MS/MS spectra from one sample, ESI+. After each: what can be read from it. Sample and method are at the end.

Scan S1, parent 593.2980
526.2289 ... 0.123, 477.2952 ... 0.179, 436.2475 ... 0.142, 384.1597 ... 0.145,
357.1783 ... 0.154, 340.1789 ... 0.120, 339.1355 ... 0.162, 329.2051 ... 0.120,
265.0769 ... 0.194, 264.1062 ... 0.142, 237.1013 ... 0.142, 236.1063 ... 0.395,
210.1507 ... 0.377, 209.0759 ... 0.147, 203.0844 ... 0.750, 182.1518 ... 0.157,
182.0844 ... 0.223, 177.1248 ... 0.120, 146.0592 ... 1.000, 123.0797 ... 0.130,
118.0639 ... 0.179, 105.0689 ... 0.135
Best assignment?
Ion formula probably C32H41N4O7+. A better scan would help confirm this. Eluted at 4.2 min.
Annotated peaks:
  384.1597 C25H22NO3+
  357.1783 C15H25N4O6+
  340.1789 C20H24N2O3+•
  339.1355 C19H19N2O4+
  329.2051 C11H29N4O7+
  237.1013 C12H15NO4+•
  210.1507 C12H20NO2+
  182.0844 C12H10N2+•
  177.1248 C7H17N2O3+
  146.0592 C7H6N4+•
  123.0797 C6H9N3+•

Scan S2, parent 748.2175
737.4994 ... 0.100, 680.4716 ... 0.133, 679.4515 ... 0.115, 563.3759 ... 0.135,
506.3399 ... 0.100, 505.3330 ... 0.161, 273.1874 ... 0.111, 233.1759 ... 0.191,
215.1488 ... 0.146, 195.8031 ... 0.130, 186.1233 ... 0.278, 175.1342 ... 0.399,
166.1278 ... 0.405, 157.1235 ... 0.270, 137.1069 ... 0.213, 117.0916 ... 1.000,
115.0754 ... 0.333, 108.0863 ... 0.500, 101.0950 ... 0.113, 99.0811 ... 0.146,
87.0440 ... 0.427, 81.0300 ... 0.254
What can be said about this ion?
By mass alone: 157.1235 C9H17O2+, 99.0811 C6H11O+, 87.0440 C4H7O2+. Eluted at 9.2 min.

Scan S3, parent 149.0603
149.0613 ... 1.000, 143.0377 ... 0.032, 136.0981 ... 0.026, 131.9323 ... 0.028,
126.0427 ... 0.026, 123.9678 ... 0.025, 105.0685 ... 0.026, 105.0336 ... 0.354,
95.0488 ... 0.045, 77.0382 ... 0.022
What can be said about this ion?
[M+H]+ of C9H8O2; best candidate, uncertain: Cinnamic acid, O=C(O)C=Cc1ccccc1. Eluted at 5.2 min.
Ranked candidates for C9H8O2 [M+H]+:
  Cinnamic acid, O=C(O)C=Cc1ccccc1: 0.53
  Vinyl benzoate, C=COC(=O)c1ccccc1: 0.12
  something else: 0.35
Annotated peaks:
  149.0613 precursor
  105.0336 C7H5O+
  95.0488 C6H7O+
  77.0382 C6H5+

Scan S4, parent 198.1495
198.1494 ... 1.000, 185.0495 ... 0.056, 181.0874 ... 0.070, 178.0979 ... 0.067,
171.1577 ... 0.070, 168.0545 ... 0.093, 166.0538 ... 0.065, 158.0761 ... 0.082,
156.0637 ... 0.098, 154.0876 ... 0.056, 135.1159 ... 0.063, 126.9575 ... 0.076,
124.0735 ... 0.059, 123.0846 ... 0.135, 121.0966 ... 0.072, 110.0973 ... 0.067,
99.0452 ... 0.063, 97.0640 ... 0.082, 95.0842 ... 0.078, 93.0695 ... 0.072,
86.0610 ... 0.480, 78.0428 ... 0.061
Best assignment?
C11H20NO2+; most likely C11H19NO2 as [M+H]+. No structure assigned. Eluted at 3.3 min.

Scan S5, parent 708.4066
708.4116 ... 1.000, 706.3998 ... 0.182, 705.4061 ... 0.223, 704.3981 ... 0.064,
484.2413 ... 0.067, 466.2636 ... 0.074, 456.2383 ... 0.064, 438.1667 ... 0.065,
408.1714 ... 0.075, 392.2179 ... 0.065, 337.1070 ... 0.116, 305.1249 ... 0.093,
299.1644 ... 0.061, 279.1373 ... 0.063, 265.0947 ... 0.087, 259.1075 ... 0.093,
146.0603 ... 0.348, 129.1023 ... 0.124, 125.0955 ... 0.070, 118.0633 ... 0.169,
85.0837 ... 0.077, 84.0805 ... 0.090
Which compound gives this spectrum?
By mass alone: 84.0805 C5H10N+. Eluted at 3.8 min.

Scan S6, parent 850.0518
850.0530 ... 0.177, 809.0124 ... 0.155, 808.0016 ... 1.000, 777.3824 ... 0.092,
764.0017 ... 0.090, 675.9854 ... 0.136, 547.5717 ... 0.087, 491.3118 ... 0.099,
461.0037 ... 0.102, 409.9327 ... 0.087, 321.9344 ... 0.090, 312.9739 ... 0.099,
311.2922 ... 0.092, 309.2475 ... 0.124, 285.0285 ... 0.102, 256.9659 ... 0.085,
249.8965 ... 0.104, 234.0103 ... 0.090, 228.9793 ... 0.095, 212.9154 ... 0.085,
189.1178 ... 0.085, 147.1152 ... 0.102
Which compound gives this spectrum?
Neutral losses: C3H6 to 808.0016. Eluted at 7.8 min.

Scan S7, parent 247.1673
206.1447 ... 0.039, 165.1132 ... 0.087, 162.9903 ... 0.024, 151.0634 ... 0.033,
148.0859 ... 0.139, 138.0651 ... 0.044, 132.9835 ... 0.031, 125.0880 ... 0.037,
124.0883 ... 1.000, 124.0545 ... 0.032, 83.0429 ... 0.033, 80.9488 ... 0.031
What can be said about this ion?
Ion formula probably C12H19N6+. A better scan would help confirm this. Eluted at 10.0 min.
Annotated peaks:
  165.1132 C8H13N4+
  124.0883 C6H10N3+

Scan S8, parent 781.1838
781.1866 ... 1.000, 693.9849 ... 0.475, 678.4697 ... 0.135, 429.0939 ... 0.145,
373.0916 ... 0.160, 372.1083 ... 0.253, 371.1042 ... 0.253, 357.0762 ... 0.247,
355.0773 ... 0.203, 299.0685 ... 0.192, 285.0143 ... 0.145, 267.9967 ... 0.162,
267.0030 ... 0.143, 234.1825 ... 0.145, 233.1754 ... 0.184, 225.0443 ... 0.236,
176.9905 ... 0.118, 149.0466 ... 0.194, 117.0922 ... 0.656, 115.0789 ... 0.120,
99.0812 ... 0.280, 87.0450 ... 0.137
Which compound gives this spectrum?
By mass alone: 117.0922 C6H13O2+, 99.0812 C6H11O+, 87.0450 C4H7O2+. Eluted at 9.0 min.

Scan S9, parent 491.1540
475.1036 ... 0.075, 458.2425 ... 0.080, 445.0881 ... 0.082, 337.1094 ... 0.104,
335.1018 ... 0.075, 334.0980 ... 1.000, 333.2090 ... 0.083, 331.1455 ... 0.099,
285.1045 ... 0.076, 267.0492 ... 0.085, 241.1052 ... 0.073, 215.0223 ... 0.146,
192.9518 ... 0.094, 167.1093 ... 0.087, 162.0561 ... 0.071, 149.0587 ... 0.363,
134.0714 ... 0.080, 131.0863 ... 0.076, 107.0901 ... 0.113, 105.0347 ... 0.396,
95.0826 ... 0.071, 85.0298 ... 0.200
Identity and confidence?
By mass alone: 134.0714 C7H8N3+, 131.0863 C10H11+. Eluted at 4.7 min.

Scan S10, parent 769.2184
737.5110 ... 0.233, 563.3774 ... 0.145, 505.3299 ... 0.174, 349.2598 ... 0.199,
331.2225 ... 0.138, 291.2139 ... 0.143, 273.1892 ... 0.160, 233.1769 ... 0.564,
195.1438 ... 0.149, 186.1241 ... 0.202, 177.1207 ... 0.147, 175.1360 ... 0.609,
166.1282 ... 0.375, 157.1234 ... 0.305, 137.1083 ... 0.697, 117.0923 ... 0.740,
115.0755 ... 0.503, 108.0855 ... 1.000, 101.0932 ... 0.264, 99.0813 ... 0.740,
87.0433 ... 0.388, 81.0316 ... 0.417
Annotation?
By mass alone: 157.1234 C9H17O2+, 137.1083 C8H13N2+, 117.0923 C6H13O2+, 99.0813 C6H11O+, 87.0433 C4H7O2+. Eluted at 9.7 min.

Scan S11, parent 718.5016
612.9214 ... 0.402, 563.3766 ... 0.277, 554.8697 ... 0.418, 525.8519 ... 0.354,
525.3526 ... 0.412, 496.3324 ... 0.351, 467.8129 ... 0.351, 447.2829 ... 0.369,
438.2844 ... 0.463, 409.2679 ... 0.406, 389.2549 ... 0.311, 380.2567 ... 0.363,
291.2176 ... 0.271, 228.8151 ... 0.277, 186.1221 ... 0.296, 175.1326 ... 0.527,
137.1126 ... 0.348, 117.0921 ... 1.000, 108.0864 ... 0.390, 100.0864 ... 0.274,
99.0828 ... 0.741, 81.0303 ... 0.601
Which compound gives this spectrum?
By mass alone: 117.0921 C6H13O2+. Eluted at 9.7 min.

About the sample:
Source: Homo sapiens
MS platform: maXis
Study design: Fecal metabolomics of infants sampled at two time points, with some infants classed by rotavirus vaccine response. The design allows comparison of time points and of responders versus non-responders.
Material: stool
Extract: ethanol extraction
Recent antibiotic use: <1 week
Project: CMI - UVA Fecal Metabolomics 10.11.2018
